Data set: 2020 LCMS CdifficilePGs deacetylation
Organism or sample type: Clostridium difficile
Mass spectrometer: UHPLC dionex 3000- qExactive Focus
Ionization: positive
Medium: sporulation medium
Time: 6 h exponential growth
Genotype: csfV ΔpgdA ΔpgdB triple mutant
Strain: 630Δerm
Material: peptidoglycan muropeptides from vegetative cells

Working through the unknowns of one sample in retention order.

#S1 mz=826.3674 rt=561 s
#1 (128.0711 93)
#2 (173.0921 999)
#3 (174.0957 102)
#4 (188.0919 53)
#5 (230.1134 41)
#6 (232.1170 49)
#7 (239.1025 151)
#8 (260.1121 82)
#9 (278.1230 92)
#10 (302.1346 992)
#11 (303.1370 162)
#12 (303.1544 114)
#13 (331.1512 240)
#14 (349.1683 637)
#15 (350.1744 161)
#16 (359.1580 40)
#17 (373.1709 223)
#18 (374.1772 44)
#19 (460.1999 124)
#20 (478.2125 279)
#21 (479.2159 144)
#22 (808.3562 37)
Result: Low-mass fragments fit 173.0921 C7H13N2O3+, 128.0711 C6H10NO2+.

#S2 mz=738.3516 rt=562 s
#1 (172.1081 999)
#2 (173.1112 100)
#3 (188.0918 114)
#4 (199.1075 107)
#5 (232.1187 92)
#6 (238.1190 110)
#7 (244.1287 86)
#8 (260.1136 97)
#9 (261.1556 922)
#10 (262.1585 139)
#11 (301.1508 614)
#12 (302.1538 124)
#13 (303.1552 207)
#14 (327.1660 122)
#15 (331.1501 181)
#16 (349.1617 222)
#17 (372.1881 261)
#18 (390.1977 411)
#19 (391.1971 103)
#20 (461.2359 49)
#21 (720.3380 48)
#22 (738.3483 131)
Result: Low-mass fragments fit 172.1081 C7H14N3O2+. Ranked ion formulas (unconfirmed): C36H48N7O10+ (score 0.14, explains 97%).

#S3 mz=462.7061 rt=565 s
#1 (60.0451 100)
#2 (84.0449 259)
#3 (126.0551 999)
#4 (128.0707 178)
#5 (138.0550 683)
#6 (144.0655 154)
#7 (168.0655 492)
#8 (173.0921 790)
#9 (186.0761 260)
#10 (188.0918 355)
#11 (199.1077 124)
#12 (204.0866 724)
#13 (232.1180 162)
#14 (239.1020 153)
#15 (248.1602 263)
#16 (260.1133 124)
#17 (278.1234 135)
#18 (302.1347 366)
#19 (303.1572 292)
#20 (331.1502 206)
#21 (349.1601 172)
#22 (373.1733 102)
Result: Low-mass fragments fit 173.0921 C7H13N2O3+, 168.0655 C8H10NO3+, 144.0655 C6H10NO3+, 138.0550 C7H8NO2+, 128.0707 C6H10NO2+, 126.0551 C6H8NO2+, 84.0449 C4H6NO+, 60.0451 C2H6NO+. Possible markers: 84.0449 (glutamate or glutamine fragment).
